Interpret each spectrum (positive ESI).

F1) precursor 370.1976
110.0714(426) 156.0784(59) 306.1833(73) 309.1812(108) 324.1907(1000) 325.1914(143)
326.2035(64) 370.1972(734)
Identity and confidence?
Likely formula C17H27N3O6 ([M+H]+, ion C17H28N3O6+). Likely class: Carboxylic acids and derivatives. tR 176 s.
Annotated peaks: m/z 370.1972 C17H28N3O6+ precursor; m/z 324.1907 C16H26N3O4+ loss of CH2O2; m/z 309.1812 C16H25N2O4+ loss of CH3NO2; m/z 110.0714 C5H8N3+
Structure candidates for C17H27N3O6 [M+H]+, most likely first: O=C(O)CCCCCCCCC(O)C(=O)NC(Cc1cnc[nH]1)C(=O)O (in silico): 0.09; O=C(O)CCCCCCCC(O)CC(=O)NC(Cc1cnc[nH]1)C(=O)O (in silico): 0.05; other: 0.86

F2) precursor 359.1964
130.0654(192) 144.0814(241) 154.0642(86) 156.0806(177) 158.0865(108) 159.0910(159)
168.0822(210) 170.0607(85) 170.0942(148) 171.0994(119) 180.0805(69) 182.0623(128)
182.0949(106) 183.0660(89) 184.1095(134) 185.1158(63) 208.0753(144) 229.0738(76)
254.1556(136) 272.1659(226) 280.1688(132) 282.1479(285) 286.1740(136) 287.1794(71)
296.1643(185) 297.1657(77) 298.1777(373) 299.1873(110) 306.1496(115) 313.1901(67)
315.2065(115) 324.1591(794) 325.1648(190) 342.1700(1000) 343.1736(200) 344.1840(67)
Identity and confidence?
Likely formula C20H26N2O4 ([M+H]+, ion C20H27N2O4+). tR 261 s.
Annotated peaks: m/z 342.1700 C20H24NO4+ loss of NH3; m/z 324.1591 C20H22NO3+ loss of H2O + NH3; m/z 315.2065 C19H27N2O2+ loss of CO2; m/z 313.1901 C19H25N2O2+ loss of CH2O2; m/z 306.1496 C20H20NO2+ loss of 2 H2O + NH3; m/z 299.1873 C19H25NO2+•; m/z 296.1643 C19H22NO2+ loss of CH5NO2; m/z 282.1479 C18H20NO2+ loss of C2H7NO2; m/z 280.1688 C19H22NO+ loss of CH5NO3; m/z 180.0805 C13H10N+ loss of C7H17NO4; m/z 170.0607 C11H8NO+ loss of C9H19NO3; m/z 159.0910 C10H11N2+; m/z 156.0806 C11H10N+; m/z 154.0642 C11H8N+; m/z 144.0814 C10H10N+; m/z 130.0654 C9H8N+
Structure candidates for C20H26N2O4 [M+H]+, most likely first: O=C(O)CCCCCCCC1NC(C(=O)O)Cc2c1[nH]c1ccccc21 (in silico): 0.17; other: 0.83

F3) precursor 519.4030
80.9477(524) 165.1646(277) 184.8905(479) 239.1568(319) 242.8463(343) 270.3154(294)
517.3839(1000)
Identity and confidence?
Tentative composition C32H55O5+. A better scan would help confirm this. Some main peaks are unassigned, so the spectrum may be mixed. tR 580 s.

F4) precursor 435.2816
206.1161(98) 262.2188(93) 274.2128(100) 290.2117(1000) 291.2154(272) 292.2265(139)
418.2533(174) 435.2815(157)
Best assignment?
Neutral losses: NH3 to 418.2533. Candidate ion formulas, none certain: C19H39N4O7+ (score 0.87, explains 91%). If C19H39N4O7+: peaks explained: 418.2533 C19H36N3O7+, 292.2265 C18H30NO2+, 290.2117 C18H28NO2+, 274.2128 C13H28N3O3+. tR 290 s.

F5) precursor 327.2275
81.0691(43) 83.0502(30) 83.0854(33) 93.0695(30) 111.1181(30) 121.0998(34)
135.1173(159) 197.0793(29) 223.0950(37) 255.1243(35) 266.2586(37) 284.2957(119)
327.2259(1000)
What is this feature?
Tentative composition C17H31N2O4+. tR 543 s.

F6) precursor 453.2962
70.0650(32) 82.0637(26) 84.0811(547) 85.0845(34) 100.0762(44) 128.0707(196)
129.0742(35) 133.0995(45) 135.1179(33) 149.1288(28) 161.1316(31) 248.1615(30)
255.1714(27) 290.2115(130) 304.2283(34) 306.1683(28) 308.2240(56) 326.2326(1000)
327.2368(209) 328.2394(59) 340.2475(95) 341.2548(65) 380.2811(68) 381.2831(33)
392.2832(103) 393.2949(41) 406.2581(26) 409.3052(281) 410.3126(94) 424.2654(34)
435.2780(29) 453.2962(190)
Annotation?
Neutral losses: CO2 to 409.3052. Small ions: 128.0707 C6H10NO2+, 84.0811 C5H10N+. Candidate ion formulas, none certain: C24H41N2O6+ (score 0.27, explains 66%). tR 277 s.

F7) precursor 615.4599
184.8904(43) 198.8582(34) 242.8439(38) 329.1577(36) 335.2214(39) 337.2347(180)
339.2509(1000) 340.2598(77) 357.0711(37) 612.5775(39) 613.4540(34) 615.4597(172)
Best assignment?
Candidate ion formulas, none certain: C36H64NaO6+ (score 0.17, explains 58%). tR 595 s.

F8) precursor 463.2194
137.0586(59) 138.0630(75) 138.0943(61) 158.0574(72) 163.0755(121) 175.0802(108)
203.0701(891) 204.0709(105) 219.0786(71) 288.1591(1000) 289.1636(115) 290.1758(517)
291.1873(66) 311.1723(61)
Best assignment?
Not annotated. tR 272 s.

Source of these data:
Species: Homo sapiens
Instrument: maXis
Preparation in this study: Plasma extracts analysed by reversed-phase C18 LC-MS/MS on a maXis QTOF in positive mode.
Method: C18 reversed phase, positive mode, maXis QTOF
Material: blood plasma
Project: ONR - Human-Plasma - QTOF
Accession: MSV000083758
